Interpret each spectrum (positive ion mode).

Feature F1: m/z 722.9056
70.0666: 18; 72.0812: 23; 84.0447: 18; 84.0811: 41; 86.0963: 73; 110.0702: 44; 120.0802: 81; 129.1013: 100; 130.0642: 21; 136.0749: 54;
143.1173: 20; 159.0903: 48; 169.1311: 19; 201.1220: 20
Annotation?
Small ions: 159.0903 C10H11N2+, 143.1173 C7H15N2O+, 136.0749 C8H10NO+, 130.0642 C9H8N+, 110.0702 C5H8N3+, 86.0963 C5H12N+, 84.0811 C5H10N+, 84.0447 C4H6NO+, 72.0812 C4H10N+. Possible markers: 159.0903 (tryptophan immonium), 136.0749 (tyrosine immonium), 130.0642 (indole methylene). It comes off at 5.0 min.

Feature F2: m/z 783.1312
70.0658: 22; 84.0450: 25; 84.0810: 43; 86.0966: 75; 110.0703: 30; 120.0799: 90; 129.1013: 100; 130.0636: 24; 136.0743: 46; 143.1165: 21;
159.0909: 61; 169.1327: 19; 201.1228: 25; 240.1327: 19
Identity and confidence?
Small ions: 169.1327 C9H17N2O+, 159.0909 C10H11N2+, 130.0636 C9H8N+, 110.0703 C5H8N3+, 86.0966 C5H12N+, 84.0810 C5H10N+. Possible markers: 159.0909 (tryptophan immonium), 130.0636 (indole methylene), 110.0703 (histidine immonium). It comes off at 5.0 min.

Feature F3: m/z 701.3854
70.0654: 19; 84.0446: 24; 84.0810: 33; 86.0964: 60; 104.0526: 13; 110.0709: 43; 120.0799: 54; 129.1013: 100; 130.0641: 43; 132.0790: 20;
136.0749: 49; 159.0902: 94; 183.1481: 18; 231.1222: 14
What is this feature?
Candidate ion formulas, none certain: C41H54FN4O3S+ (97% of fragment height). Small ions: 159.0902 C10H11N2+, 136.0749 C8H10NO+, 132.0790 C9H10N+, 130.0641 C9H8N+, 86.0964 C5H12N+, 84.0810 C5H10N+, 84.0446 C4H6NO+, 70.0654 C4H8N+. Possible markers: 159.0902 (tryptophan immonium), 136.0749 (tyrosine immonium), 130.0641 (indole methylene). It comes off at 5.0 min.

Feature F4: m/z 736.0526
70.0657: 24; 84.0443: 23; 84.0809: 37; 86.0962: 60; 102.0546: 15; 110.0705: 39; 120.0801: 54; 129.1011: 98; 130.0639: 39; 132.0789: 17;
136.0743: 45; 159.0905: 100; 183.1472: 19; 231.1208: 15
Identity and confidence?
Small ions: 159.0905 C10H11N2+, 130.0639 C9H8N+, 102.0546 C4H8NO2+, 86.0962 C5H12N+, 84.0809 C5H10N+, 84.0443 C4H6NO+. Possible markers: 159.0905 (tryptophan immonium), 130.0639 (indole methylene), 86.0962 (leucine or isoleucine immonium). It comes off at 5.0 min.

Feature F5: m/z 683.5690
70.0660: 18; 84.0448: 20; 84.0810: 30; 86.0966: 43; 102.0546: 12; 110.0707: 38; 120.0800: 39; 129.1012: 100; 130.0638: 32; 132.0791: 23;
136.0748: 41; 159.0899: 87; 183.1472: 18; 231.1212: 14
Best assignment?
Small ions: 159.0899 C10H11N2+, 132.0791 C9H10N+, 130.0638 C9H8N+, 102.0546 C4H8NO2+, 86.0966 C5H12N+, 84.0810 C5H10N+. Possible markers: 159.0899 (tryptophan immonium), 130.0638 (indole methylene), 86.0966 (leucine or isoleucine immonium). It comes off at 5.0 min.

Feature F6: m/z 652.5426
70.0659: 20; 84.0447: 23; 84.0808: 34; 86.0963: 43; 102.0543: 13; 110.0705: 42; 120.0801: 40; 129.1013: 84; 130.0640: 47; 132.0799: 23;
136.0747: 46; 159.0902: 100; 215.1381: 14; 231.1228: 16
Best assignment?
Small ions: 159.0902 C10H11N2+, 132.0799 C9H10N+, 130.0640 C9H8N+, 102.0543 C4H8NO2+, 86.0963 C5H12N+, 84.0808 C5H10N+, 84.0447 C4H6NO+. Possible markers: 159.0902 (tryptophan immonium), 130.0640 (indole methylene), 86.0963 (leucine or isoleucine immonium). It comes off at 5.0 min.

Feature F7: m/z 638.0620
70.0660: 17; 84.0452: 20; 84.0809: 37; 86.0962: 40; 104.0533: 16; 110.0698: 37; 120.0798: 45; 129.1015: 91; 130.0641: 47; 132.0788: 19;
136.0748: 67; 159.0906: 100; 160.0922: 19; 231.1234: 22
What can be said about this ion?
Small ions: 159.0906 C10H11N2+, 130.0641 C9H8N+, 110.0698 C5H8N3+, 86.0962 C5H12N+, 84.0809 C5H10N+. Possible markers: 159.0906 (tryptophan immonium), 130.0641 (indole methylene), 110.0698 (histidine immonium). It comes off at 5.0 min.

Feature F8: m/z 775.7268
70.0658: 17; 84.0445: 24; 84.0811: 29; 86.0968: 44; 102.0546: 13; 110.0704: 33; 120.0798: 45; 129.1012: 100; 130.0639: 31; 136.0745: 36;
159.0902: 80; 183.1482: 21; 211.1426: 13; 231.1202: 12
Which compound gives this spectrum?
Small ions: 159.0902 C10H11N2+, 130.0639 C9H8N+, 102.0546 C4H8NO2+, 86.0968 C5H12N+, 84.0811 C5H10N+, 84.0445 C4H6NO+. Possible markers: 159.0902 (tryptophan immonium), 130.0639 (indole methylene), 86.0968 (leucine or isoleucine immonium). It comes off at 5.0 min.

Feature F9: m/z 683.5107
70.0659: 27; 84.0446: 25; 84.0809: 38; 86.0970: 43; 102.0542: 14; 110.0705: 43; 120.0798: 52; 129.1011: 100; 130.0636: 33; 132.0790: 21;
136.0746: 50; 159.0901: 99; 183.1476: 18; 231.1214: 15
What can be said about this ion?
Small ions: 159.0901 C10H11N2+, 132.0790 C9H10N+, 130.0636 C9H8N+, 102.0542 C4H8NO2+, 84.0809 C5H10N+, 84.0446 C4H6NO+. Possible markers: 159.0901 (tryptophan immonium), 130.0636 (indole methylene), 84.0809 (lysine or pipecolate immonium). It comes off at 5.0 min.

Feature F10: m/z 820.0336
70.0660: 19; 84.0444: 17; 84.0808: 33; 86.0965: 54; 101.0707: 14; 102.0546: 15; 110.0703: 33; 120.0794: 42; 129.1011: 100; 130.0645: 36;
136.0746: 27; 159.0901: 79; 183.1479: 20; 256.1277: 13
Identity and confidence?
Small ions: 159.0901 C10H11N2+, 130.0645 C9H8N+, 110.0703 C5H8N3+, 102.0546 C4H8NO2+, 101.0707 C4H9N2O+, 86.0965 C5H12N+, 84.0808 C5H10N+, 84.0444 C4H6NO+. Possible markers: 159.0901 (tryptophan immonium), 130.0645 (indole methylene), 110.0703 (histidine immonium). It comes off at 5.0 min.

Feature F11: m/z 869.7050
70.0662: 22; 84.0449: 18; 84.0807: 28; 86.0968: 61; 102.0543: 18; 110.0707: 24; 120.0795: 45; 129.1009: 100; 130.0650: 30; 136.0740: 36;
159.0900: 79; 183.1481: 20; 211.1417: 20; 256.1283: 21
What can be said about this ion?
Small ions: 159.0900 C10H11N2+, 130.0650 C9H8N+, 102.0543 C4H8NO2+, 86.0968 C5H12N+, 84.0807 C5H10N+. Possible markers: 159.0900 (tryptophan immonium), 130.0650 (indole methylene), 86.0968 (leucine or isoleucine immonium). It comes off at 5.0 min.

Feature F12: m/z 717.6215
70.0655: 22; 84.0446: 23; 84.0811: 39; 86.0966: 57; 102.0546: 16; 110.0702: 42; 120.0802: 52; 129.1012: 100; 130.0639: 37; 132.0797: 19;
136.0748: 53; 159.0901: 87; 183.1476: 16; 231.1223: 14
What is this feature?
Small ions: 159.0901 C10H11N2+, 132.0797 C9H10N+, 130.0639 C9H8N+, 110.0702 C5H8N3+, 102.0546 C4H8NO2+, 86.0966 C5H12N+, 84.0811 C5H10N+, 84.0446 C4H6NO+, 70.0655 C4H8N+. Possible markers: 159.0901 (tryptophan immonium), 130.0639 (indole methylene), 110.0702 (histidine immonium). It comes off at 5.0 min.

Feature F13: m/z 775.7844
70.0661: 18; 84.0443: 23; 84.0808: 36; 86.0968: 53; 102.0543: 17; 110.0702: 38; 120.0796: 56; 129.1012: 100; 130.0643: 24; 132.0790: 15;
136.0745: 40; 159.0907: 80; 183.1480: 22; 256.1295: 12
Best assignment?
Small ions: 159.0907 C10H11N2+, 132.0790 C9H10N+, 130.0643 C9H8N+, 110.0702 C5H8N3+, 102.0543 C4H8NO2+, 84.0808 C5H10N+, 84.0443 C4H6NO+. Possible markers: 159.0907 (tryptophan immonium), 130.0643 (indole methylene), 110.0702 (histidine immonium). It comes off at 5.0 min.

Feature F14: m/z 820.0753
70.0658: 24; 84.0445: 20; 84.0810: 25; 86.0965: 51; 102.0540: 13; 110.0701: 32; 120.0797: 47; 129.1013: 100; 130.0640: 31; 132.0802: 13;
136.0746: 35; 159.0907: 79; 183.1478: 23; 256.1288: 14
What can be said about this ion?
Small ions: 159.0907 C10H11N2+, 132.0802 C9H10N+, 130.0640 C9H8N+, 110.0701 C5H8N3+, 102.0540 C4H8NO2+, 86.0965 C5H12N+, 84.0810 C5H10N+, 84.0445 C4H6NO+. Possible markers: 159.0907 (tryptophan immonium), 130.0640 (indole methylene), 110.0701 (histidine immonium). It comes off at 5.0 min.

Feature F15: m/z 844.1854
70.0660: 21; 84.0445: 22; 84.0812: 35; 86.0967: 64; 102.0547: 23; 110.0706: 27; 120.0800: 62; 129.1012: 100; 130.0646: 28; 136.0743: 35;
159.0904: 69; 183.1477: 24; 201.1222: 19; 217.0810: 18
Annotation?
Small ions: 159.0904 C10H11N2+, 130.0646 C9H8N+, 102.0547 C4H8NO2+, 86.0967 C5H12N+, 84.0445 C4H6NO+. Possible markers: 159.0904 (tryptophan immonium), 130.0646 (indole methylene), 86.0967 (leucine or isoleucine immonium). It comes off at 5.0 min.

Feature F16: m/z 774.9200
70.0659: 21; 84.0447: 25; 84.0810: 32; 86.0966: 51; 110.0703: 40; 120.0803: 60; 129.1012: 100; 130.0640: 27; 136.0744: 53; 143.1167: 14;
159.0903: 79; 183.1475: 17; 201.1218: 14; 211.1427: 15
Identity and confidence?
Small ions: 159.0903 C10H11N2+, 130.0640 C9H8N+, 110.0703 C5H8N3+, 86.0966 C5H12N+, 84.0810 C5H10N+, 84.0447 C4H6NO+. Possible markers: 159.0903 (tryptophan immonium), 130.0640 (indole methylene), 110.0703 (histidine immonium). It comes off at 5.0 min.

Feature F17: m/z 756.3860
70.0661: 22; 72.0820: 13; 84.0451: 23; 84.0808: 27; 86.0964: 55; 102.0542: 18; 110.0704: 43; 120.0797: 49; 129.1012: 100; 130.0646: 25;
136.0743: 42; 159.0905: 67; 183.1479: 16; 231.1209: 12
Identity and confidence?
Small ions: 159.0905 C10H11N2+, 130.0646 C9H8N+, 110.0704 C5H8N3+, 102.0542 C4H8NO2+, 86.0964 C5H12N+, 84.0808 C5H10N+. Possible markers: 159.0905 (tryptophan immonium), 130.0646 (indole methylene), 110.0704 (histidine immonium). It comes off at 5.1 min.

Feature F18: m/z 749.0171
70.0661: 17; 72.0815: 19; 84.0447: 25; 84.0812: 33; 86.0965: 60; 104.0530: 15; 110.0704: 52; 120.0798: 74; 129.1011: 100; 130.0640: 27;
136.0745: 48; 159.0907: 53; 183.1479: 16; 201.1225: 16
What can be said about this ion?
Small ions: 159.0907 C10H11N2+, 130.0640 C9H8N+, 110.0704 C5H8N3+, 86.0965 C5H12N+, 84.0812 C5H10N+, 84.0447 C4H6NO+. Possible markers: 159.0907 (tryptophan immonium), 130.0640 (indole methylene), 110.0704 (histidine immonium). It comes off at 5.1 min.

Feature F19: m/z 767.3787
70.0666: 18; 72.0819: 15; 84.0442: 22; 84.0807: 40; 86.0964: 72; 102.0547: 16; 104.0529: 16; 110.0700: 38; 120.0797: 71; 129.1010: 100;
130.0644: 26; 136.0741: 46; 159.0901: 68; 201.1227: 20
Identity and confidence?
Small ions: 159.0901 C10H11N2+, 130.0644 C9H8N+, 110.0700 C5H8N3+, 102.0547 C4H8NO2+, 86.0964 C5H12N+, 84.0807 C5H10N+, 84.0442 C4H6NO+. Possible markers: 159.0901 (tryptophan immonium), 130.0644 (indole methylene), 110.0700 (histidine immonium). It comes off at 5.1 min.

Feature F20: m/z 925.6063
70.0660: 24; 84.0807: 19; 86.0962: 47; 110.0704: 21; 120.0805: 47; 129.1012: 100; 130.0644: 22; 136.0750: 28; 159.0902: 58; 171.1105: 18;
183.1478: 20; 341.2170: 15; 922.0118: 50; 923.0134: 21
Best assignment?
Small ions: 159.0902 C10H11N2+, 136.0750 C8H10NO+, 130.0644 C9H8N+, 110.0704 C5H8N3+, 86.0962 C5H12N+, 84.0807 C5H10N+. Possible markers: 159.0902 (tryptophan immonium), 136.0750 (tyrosine immonium), 130.0644 (indole methylene). It comes off at 5.1 min.

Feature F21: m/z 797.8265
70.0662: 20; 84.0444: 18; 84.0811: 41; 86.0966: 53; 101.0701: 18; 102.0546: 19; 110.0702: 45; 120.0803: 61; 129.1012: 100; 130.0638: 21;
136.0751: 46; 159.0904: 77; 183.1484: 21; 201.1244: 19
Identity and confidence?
Small ions: 159.0904 C10H11N2+, 136.0751 C8H10NO+, 130.0638 C9H8N+, 110.0702 C5H8N3+, 102.0546 C4H8NO2+, 101.0701 C4H9N2O+, 86.0966 C5H12N+, 84.0811 C5H10N+, 84.0444 C4H6NO+. Possible markers: 159.0904 (tryptophan immonium), 136.0751 (tyrosine immonium), 130.0638 (indole methylene). It comes off at 5.1 min.

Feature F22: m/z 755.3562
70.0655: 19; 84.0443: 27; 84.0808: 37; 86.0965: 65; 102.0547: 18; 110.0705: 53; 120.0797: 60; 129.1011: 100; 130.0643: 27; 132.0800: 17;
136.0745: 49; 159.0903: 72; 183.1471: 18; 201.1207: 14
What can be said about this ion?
Small ions: 159.0903 C10H11N2+, 132.0800 C9H10N+, 130.0643 C9H8N+, 102.0547 C4H8NO2+, 86.0965 C5H12N+, 84.0808 C5H10N+, 84.0443 C4H6NO+, 70.0655 C4H8N+. Possible markers: 159.0903 (tryptophan immonium), 130.0643 (indole methylene), 86.0965 (leucine or isoleucine immonium). It comes off at 5.1 min.

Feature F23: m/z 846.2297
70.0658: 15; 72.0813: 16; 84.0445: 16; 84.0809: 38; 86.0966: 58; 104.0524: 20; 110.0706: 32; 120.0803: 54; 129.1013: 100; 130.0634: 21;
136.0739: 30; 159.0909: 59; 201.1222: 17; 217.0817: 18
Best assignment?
Small ions: 159.0909 C10H11N2+, 130.0634 C9H8N+, 86.0966 C5H12N+, 84.0809 C5H10N+, 84.0445 C4H6NO+. Possible markers: 159.0909 (tryptophan immonium), 130.0634 (indole methylene), 86.0966 (leucine or isoleucine immonium). It comes off at 5.1 min.

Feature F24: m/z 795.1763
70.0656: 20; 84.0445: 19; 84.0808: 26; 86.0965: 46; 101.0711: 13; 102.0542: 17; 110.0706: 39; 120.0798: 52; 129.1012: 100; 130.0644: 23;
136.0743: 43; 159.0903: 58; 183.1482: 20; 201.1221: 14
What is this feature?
Small ions: 159.0903 C10H11N2+, 130.0644 C9H8N+, 102.0542 C4H8NO2+, 101.0711 C4H9N2O+, 86.0965 C5H12N+, 84.0808 C5H10N+, 84.0445 C4H6NO+. Possible markers: 159.0903 (tryptophan immonium), 130.0644 (indole methylene), 86.0965 (leucine or isoleucine immonium). It comes off at 5.1 min.

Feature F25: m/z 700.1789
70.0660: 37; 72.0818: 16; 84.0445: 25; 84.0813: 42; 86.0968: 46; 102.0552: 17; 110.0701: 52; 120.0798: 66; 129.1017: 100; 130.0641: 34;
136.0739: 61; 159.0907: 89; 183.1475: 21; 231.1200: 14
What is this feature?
Candidate ion formulas, none certain: C36H29F3N5O5S+ (82% of fragment height); C39H28F2N5O4S+ (82% of fragment height). Small ions: 159.0907 C10H11N2+, 130.0641 C9H8N+, 110.0701 C5H8N3+, 102.0552 C4H8NO2+, 86.0968 C5H12N+, 84.0445 C4H6NO+. Possible markers: 159.0907 (tryptophan immonium), 130.0641 (indole methylene), 110.0701 (histidine immonium). It comes off at 5.1 min.

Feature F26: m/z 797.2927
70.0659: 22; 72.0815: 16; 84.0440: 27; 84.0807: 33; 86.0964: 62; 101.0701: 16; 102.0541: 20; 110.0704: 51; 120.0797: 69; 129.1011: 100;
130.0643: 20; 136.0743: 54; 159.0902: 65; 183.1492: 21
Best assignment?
Small ions: 159.0902 C10H11N2+, 130.0643 C9H8N+, 110.0704 C5H8N3+, 102.0541 C4H8NO2+, 101.0701 C4H9N2O+, 86.0964 C5H12N+, 84.0807 C5H10N+, 84.0440 C4H6NO+. Possible markers: 159.0902 (tryptophan immonium), 130.0643 (indole methylene), 110.0704 (histidine immonium). It comes off at 5.1 min.

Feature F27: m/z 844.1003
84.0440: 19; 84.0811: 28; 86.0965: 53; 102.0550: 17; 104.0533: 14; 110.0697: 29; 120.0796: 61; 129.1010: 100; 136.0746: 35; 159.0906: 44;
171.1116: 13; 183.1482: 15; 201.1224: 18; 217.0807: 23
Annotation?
Small ions: 159.0906 C10H11N2+, 110.0697 C5H8N3+, 102.0550 C4H8NO2+, 86.0965 C5H12N+, 84.0811 C5H10N+, 84.0440 C4H6NO+. Possible markers: 159.0906 (tryptophan immonium), 110.0697 (histidine immonium), 86.0965 (leucine or isoleucine immonium). It comes off at 5.1 min.

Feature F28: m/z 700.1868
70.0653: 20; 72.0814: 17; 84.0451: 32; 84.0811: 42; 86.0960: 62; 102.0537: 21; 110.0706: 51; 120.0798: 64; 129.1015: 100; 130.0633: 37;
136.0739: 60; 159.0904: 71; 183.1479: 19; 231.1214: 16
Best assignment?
Small ions: 159.0904 C10H11N2+, 130.0633 C9H8N+, 102.0537 C4H8NO2+, 86.0960 C5H12N+, 84.0811 C5H10N+, 70.0653 C4H8N+. Possible markers: 159.0904 (tryptophan immonium), 130.0633 (indole methylene), 86.0960 (leucine or isoleucine immonium). It comes off at 5.1 min.

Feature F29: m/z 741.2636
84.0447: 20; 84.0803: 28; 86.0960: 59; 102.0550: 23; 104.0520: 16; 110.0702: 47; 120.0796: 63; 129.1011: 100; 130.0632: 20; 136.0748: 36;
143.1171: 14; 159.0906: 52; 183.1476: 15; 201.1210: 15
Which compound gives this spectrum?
Small ions: 159.0906 C10H11N2+, 143.1171 C7H15N2O+, 110.0702 C5H8N3+, 102.0550 C4H8NO2+, 86.0960 C5H12N+, 84.0803 C5H10N+, 84.0447 C4H6NO+. Possible markers: 159.0906 (tryptophan immonium), 110.0702 (histidine immonium), 86.0960 (leucine or isoleucine immonium). It comes off at 5.1 min.

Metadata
Sample origin: Rattus sp.
Acquired on: maXis
Preparation in this study: C18 reversed-phase UHPLC with Bruker maXis Impact, positive polarity LC-MS/MS.
Run details: extract: dilution 1X; material: pelvic floor muscle
Dataset: Rat Pelvic Floor Muscles Test Dataset Upload 2
